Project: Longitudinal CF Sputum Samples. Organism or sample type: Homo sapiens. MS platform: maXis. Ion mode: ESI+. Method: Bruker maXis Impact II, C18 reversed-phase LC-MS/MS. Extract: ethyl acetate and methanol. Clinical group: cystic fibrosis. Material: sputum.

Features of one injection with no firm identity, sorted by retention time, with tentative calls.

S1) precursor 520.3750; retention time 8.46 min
348.3614[1.00] <C24H46N+>
366.3712[0.33] <C24H48NO+>
349.3654[0.24]
520.3767[0.08] <C27H55NO6P+ (precursor)>
446.3368[0.07] <C24H49NO4P+ (C3H6O2 lost)>
367.3747[0.07]
502.3648[0.05] <C27H53NO5P+ (H2O lost)>
155.0094[0.04]
98.9837[0.03]
350.3697[0.03]
184.0702[0.03]
95.0858[0.02]
Result: Likely the lipid LPE O-22:2 (C27H54NO6P, [M+H]+). (p = 0.89)

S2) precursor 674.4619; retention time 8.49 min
323.1849[1.00] <C18H27O5+>
267.1208[0.90] <C14H19O5+>
433.1838[0.30] <C23H29O8+>
415.1734[0.28]
527.3067[0.27]
471.2370[0.24]
324.1886[0.19]
184.0705[0.17]
489.2457[0.16] <C27H37O8+>
528.2989[0.13]
472.2426[0.12] <C27H36O7+•>
379.2482[0.11] <C25H33NO2+•>
416.1801[0.10]
268.1226[0.07]
545.3135[0.07]
434.1873[0.07]
490.2502[0.06]
149.0558[0.05]
325.1872[0.04]
220.1785[0.04]
219.1712[0.04]
163.1080[0.04]
Result: Likely CC(C)(C)c1cc(CCC(=O)OCC(CO)(CO)COC(=O)CCc2cc(C(C)(C)C)c(O)c(C(C)(C)C)c2)cc(C(C)(C)C)c1O (C39H60O8, [M+NH4]+). (p = 0.76).
Candidates for C39H60O8 [M+NH4]+, with the chance of each: 0.76 CC(C)(C)c1cc(CCC(=O)OCC(CO)(CO)COC(=O)CCc2cc(C(C)(C)C)c(O)c(C(C)(C)C)c2)cc(C(C)(C)C)c1O; 0.24 not listed

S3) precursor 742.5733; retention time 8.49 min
184.0718[1.00]
605.5465[0.43] <C39H73O4+>
603.5320[0.35] <C39H71O4+>
604.5355[0.11]
742.5803[0.06]
308.2941[0.05] <C20H38NO+>
265.2491[0.04]
601.5112[0.04]
339.2875[0.04]
123.1162[0.03]
186.0757[0.03]
267.2655[0.02]
146.9822[0.02]
703.4750[0.02]
184.1126[0.02]
Result: C42H81NO7P+; most likely C42H80NO7P as [M+H]+. No structure assigned. Likely class: Glycerophospholipids. (p = 0.89)

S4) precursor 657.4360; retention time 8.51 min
267.1220[1.00] <C14H19O5+>
323.1850[0.97] <C18H27O5+>
415.1721[0.34] <C23H27O7+>
471.2348[0.30] <C27H35O7+>
527.3007[0.26]
163.1092[0.19]
259.1683[0.18] <C17H23O2+>
268.1271[0.18]
324.1925[0.14] <C18H28O5+•>
219.1766[0.13]
433.1850[0.11] <C23H29O8+>
528.3040[0.09]
149.0567[0.09]
472.2425[0.08]
416.1868[0.06]
285.1317[0.06] <C14H21O6+>
434.1902[0.06]
325.1943[0.05]
379.2495[0.05]
164.1135[0.05]
489.2444[0.05] <C27H37O8+>
639.4236[0.04] <C39H59O7+ (H2O lost)>
Result: Tentatively CC(C)(C)c1cc(CCC(=O)OCC(CO)(CO)COC(=O)CCc2cc(C(C)(C)C)c(O)c(C(C)(C)C)c2)cc(C(C)(C)C)c1O (C39H60O8, [M+H]+). Likely class: Benzene and substituted derivatives. (p = 0.64).
Candidates for C39H60O8 [M+H]+, with the chance of each: 0.64 CC(C)(C)c1cc(CCC(=O)OCC(CO)(CO)COC(=O)CCc2cc(C(C)(C)C)c(O)c(C(C)(C)C)c2)cc(C(C)(C)C)c1O; 0.07 CC(C)(C)c1cc(CCC(=O)OCC(C)(COC(=O)CCc2cc(C(C)(C)C)c(O)c(C(C)(C)C)c2)C(O)O)cc(C(C)(C)C)c1O; 0.29 not listed

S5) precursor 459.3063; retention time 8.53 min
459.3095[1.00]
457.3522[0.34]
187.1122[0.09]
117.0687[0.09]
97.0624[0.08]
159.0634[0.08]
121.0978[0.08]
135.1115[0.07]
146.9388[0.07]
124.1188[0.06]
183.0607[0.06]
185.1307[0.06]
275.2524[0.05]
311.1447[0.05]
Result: Small ions: 135.1115 C5H15N2O2+, 117.0687 C9H9+. Formula: undetermined. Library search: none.

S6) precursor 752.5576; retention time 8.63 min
361.2727[1.00] <C23H37O3+>
184.0725[0.76]
362.2769[0.27]
389.3020[0.15]
392.2926[0.15] <C27H38NO+>
203.1782[0.14] <C15H23+>
613.5514[0.12]
387.2876[0.10] <C25H39O3+>
390.2766[0.09] <C27H36NO+>
393.2965[0.09]
185.0747[0.09]
307.3004[0.08]
611.5392[0.08]
363.2813[0.06]
364.2584[0.06]
135.1155[0.06] <C10H15+>
119.0854[0.06] <C9H11+>
609.5246[0.06]
337.2709[0.05]
614.5601[0.05] <C37H77NO3P+>
294.3160[0.05]
612.5474[0.04] <C37H75NO3P+>
Result: Tentative composition C41H80NNaO7P+. Likely class: Glycerophospholipids. Another ion of the same compound would help confirm this. (p = 0.87)

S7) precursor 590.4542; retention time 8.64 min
184.0723[1.00]
104.1053[0.68] <C5H14NO+>
590.4532[0.51] <C32H65NO6P+ (precursor)>
240.0967[0.15] <C8H19NO5P+>
124.9982[0.14] <C2H6O4P+>
588.4326[0.10]
181.0208[0.08]
223.0922[0.07]
588.5427[0.06]
186.0711[0.06]
418.2195[0.06]
460.3246[0.06]
462.4728[0.06]
105.1096[0.05]
175.0755[0.05]
298.1731[0.05]
280.9731[0.05]
587.5435[0.05]
249.2544[0.04]
336.2638[0.04] <C17H39NO3P+>
365.3311[0.04]
206.1521[0.04] <C13H20NO+>
Result: C32H65NO6P+; most likely C32H64NO6P as [M+H]+. No structure assigned. Likely class: Glycerophospholipids. (p = 0.89)

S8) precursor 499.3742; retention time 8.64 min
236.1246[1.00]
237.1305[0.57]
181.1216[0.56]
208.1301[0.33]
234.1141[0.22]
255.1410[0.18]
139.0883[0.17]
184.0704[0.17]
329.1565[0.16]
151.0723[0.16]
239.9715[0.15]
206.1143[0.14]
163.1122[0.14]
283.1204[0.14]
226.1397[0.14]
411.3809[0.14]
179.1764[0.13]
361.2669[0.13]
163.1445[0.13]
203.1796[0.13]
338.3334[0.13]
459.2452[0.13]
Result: Tentative composition C30H52NaO4+.

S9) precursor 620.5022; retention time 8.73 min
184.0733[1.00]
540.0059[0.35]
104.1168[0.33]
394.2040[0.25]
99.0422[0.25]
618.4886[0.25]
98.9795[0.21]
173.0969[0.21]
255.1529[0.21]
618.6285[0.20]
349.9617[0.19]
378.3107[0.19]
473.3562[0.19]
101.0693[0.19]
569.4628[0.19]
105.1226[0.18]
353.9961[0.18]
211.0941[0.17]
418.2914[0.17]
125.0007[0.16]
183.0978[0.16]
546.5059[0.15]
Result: The ion is C34H71NO6P+. A better scan would help confirm this.

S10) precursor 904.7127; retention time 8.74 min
184.0728[1.00]
627.5373[0.24]
628.5352[0.15] <C37H75NO4P+>
904.7125[0.12] <C54H99NO7P+ (precursor)>
629.5486[0.12] <C41H73O4+>
901.7069[0.08]
842.6125[0.07]
841.6033[0.07]
124.9963[0.06]
902.6872[0.06]
341.3038[0.06] <C21H41O3+>
630.5630[0.06]
545.3858[0.04]
425.2182[0.03]
269.2237[0.03]
466.3253[0.03]
146.9808[0.03]
283.0396[0.03]
900.6893[0.03]
283.0177[0.03]
301.0629[0.03]
248.1712[0.03]
Result: Likely the lipid PC O-46:6 (C54H98NO7P, [M+H]+). (p = 0.75)

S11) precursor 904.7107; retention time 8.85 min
184.0728[1.00]
627.5339[0.22] <C41H71O4+>
629.5481[0.19] <C41H73O4+>
628.5334[0.15]
904.6987[0.13] <C54H99NO7P+ (precursor)>
341.3048[0.10]
283.0150[0.09]
902.7017[0.06]
630.5665[0.05]
628.5822[0.05]
786.6047[0.04]
603.2785[0.03]
185.0795[0.03]
293.2051[0.03]
784.6009[0.03]
241.2496[0.02]
177.1232[0.02]
373.2280[0.02]
643.5232[0.02]
618.5149[0.02]
843.6343[0.02]
517.3581[0.02]
Result: Tentatively the lipid PC O-46:6 (C54H98NO7P, [M+H]+). A better scan would help confirm this. (p = 0.69)

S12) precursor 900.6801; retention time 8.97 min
184.0719[1.00]
900.6733[0.28] <C54H95NO7P+ (precursor)>
841.5992[0.24]
185.0735[0.12]
843.6077[0.09]
627.5291[0.09] <C41H71O4+>
695.6299[0.09] <C47H83O3+>
203.1767[0.08]
726.5645[0.08]
898.7107[0.08]
842.6156[0.08]
502.3702[0.06]
839.5933[0.06]
703.4021[0.06]
898.6540[0.06]
86.0947[0.05]
717.6117[0.05]
186.0852[0.05]
694.6600[0.05]
625.5199[0.05]
389.3853[0.05]
693.6471[0.05] <C48H85O2+>
Result: Tentative composition C54H95NO7P+. Likely class: Glycerophospholipids. (p = 0.75)

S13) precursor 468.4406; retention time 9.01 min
368.3527[1.00]
311.2919[0.84] <C20H39O2+>
468.4397[0.27] <C29H58NO3+ (precursor)>
123.1166[0.18] <C9H15+>
369.3469[0.16] <C27H45+ (C2H13NO3 lost)>
328.3233[0.13]
312.2978[0.10]
369.4085[0.09] <C25H53O+ (C4H5NO2 lost)>
368.4482[0.09]
192.1210[0.07]
102.1384[0.07]
123.0786[0.06] <C8H11O+>
191.1247[0.05]
146.1150[0.05]
313.3077[0.05] <C20H41O2+>
406.3974[0.05]
326.3015[0.05] <C20H40NO2+>
394.3583[0.05]
137.0571[0.04]
325.1613[0.04]
305.1530[0.04]
207.0947[0.04]
Result: The ion is C29H58NO3+. Likely class: Fatty Acyls. A better scan would help confirm this. (p = 0.97)

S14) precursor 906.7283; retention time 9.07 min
184.0720[1.00]
185.0770[0.14]
904.7098[0.13]
903.7044[0.09]
906.7209[0.06] <C54H101NO7P+ (precursor)>
845.6368[0.05]
627.5325[0.04] <C41H71O4+>
629.5500[0.04]
341.2922[0.04]
843.6294[0.04]
283.0202[0.03]
347.1912[0.03]
631.5508[0.03]
593.4711[0.03]
261.2621[0.03]
241.1974[0.03]
123.1205[0.02]
847.6407[0.02]
902.6965[0.02]
723.5685[0.02]
93.0731[0.02]
157.0988[0.02]
Result: C54H101NO7P+; most likely C54H100NO7P as [M+H]+. No structure assigned. Likely class: Glycerophospholipids. (p = 0.89)

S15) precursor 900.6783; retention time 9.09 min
184.0718[1.00]
627.5287[0.14] <C41H71O4+>
900.6791[0.13] <C54H95NO7P+ (precursor)>
898.6609[0.10]
185.0762[0.08]
146.9746[0.06]
839.5663[0.06]
841.6055[0.06] <C51H86O7P+ (C3H9N lost)>
717.6042[0.05]
843.6290[0.05]
842.6156[0.04]
111.1182[0.04]
259.1611[0.04]
772.9143[0.04]
86.0913[0.04]
219.1430[0.04]
181.0544[0.04]
184.1216[0.04]
342.3014[0.04]
181.0801[0.03]
184.0370[0.03]
627.4400[0.03]
Result: Tentatively the lipid PC O-46:8 (C54H94NO7P, [M+H]+). A better scan would help confirm this. (p = 0.69)

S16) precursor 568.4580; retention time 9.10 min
368.3489[1.00] <C23H46NO2+>
282.2774[0.39] <C18H36NO+>
369.3517[0.38]
311.3014[0.38]
310.3094[0.28] <C20H40NO+>
123.1122[0.27]
312.2970[0.15]
568.4514[0.14] <C33H62NO6+ (precursor)>
283.2913[0.10]
284.2795[0.09]
294.1735[0.09]
102.0874[0.09]
327.3314[0.09]
128.1072[0.08]
370.3496[0.07]
151.1495[0.06]
535.2684[0.06]
295.1478[0.06]
197.0777[0.06]
166.1531[0.05]
282.3127[0.05] <C19H40N+>
505.5414[0.05]
Result: C33H62NO6+; most likely C33H61NO6 as [M+H]+. No structure assigned. A better scan would help confirm this. (p = 0.81).
Candidates for C33H61NO6 [M+H]+, with the chance of each: 0.18 CCCCCCCCCCCCCCCCCC(=O)OCCN1C(C)(C)CC(OC(=O)CCC(=O)O)CC1(C)C (in silico); 0.82 not listed

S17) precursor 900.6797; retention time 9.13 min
184.0729[1.00]
900.6802[0.19] <C54H95NO7P+ (precursor)>
843.6230[0.16] <C51H88O7P+ (C3H7N lost)>
841.6139[0.15]
898.6558[0.09]
666.4894[0.08]
185.0772[0.07]
120.0559[0.06]
329.2081[0.06]
896.6013[0.05]
191.1768[0.05]
491.3600[0.05] <C30H52O3P+>
839.5912[0.05]
156.0695[0.05]
525.2798[0.05]
137.0539[0.05]
717.6052[0.05]
118.0836[0.05]
104.1038[0.04]
184.1770[0.04]
193.1199[0.04] <C12H17O2+>
841.6756[0.04] <C53H94O5P+ (CHNO2 lost)>
Result: C54H95NO7P+; most likely C54H94NO7P as [M+H]+. No structure assigned. (p = 0.75)

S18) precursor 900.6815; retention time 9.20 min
184.0716[1.00]
900.6798[0.14] <C54H95NO7P+ (precursor)>
898.6637[0.08]
627.5338[0.07]
839.5876[0.06]
841.5975[0.06]
843.6270[0.05]
508.8036[0.05]
840.6078[0.05]
626.5118[0.04] <C40H68NO4+>
184.1059[0.04]
842.6512[0.04]
715.5911[0.04]
450.2883[0.03]
452.2287[0.03]
641.5550[0.03]
602.5363[0.03]
844.6354[0.03]
125.0016[0.03]
389.3732[0.03]
343.7876[0.03]
105.0709[0.03]
Result: Likely the lipid PC O-46:8 (C54H94NO7P, [M+H]+). (p = 0.75)

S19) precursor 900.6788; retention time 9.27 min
184.0737[1.00]
900.6783[0.12] <C54H95NO7P+ (precursor)>
898.6638[0.07]
841.6119[0.06]
842.6422[0.05]
844.6171[0.04] <C50H87NO7P+ (C4H8 lost)>
298.9911[0.04]
840.5987[0.04]
234.1471[0.04]
201.1243[0.03]
845.6066[0.03]
141.1648[0.03]
234.1111[0.03]
603.5330[0.03]
845.5052[0.03]
621.8470[0.03]
590.3499[0.03]
718.6334[0.03]
627.5393[0.03]
583.8759[0.03]
339.2852[0.03]
503.3661[0.03]
Result: Likely the lipid PC O-46:8 (C54H94NO7P, [M+H]+). A better scan would help confirm this. (p = 0.71)

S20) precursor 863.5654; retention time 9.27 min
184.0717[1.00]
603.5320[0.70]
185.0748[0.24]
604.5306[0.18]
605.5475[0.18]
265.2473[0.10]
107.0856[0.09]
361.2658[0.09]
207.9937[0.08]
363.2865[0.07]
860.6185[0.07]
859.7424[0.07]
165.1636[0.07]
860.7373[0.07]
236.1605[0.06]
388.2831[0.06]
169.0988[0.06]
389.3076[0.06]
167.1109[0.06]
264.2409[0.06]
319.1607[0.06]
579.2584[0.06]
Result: Small ions: 165.1636 C12H21+, 107.0856 C8H11+. Formula: undetermined. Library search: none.

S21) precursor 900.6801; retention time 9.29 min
184.0721[1.00]
900.6880[0.11] <C54H95NO7P+ (precursor)>
841.6180[0.09]
898.6613[0.09]
146.9812[0.08]
842.5966[0.08] <C50H85NO7P+ (C4H10 lost)>
101.0553[0.06]
211.0949[0.06] <C11H15O4+>
91.0509[0.06]
588.5511[0.05]
835.7079[0.05]
727.4626[0.05]
124.9983[0.04] <C2H6O4P+>
603.5447[0.04]
217.0848[0.04] <C13H13O3+>
786.6012[0.04]
147.1122[0.04]
133.0953[0.04]
225.0726[0.04]
390.3935[0.04]
781.5283[0.04]
840.5715[0.04]
Result: Tentative composition C54H95NO7P+. (p = 0.59)

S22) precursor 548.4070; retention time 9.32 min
376.3928[1.00] <C26H50N+>
185.0813[0.39] <C12H11NO+•>
394.4013[0.33] <C26H52NO+>
377.3945[0.24]
548.4118[0.24]
155.0102[0.19] <C3H8O5P+>
439.2304[0.15]
184.0710[0.15]
545.4139[0.13]
379.2091[0.13]
98.9894[0.10]
192.1367[0.10] <C12H18NO+>
169.0953[0.09]
111.0843[0.09]
395.4010[0.09]
474.4113[0.08]
530.3925[0.08] <C29H57NO5P+ (H2O lost)>
153.1041[0.08]
152.1025[0.07]
123.1101[0.07]
182.0941[0.07] <C13H12N+>
151.1188[0.07]
Result: Tentative composition C29H59NO6P+. (p = 0.53)
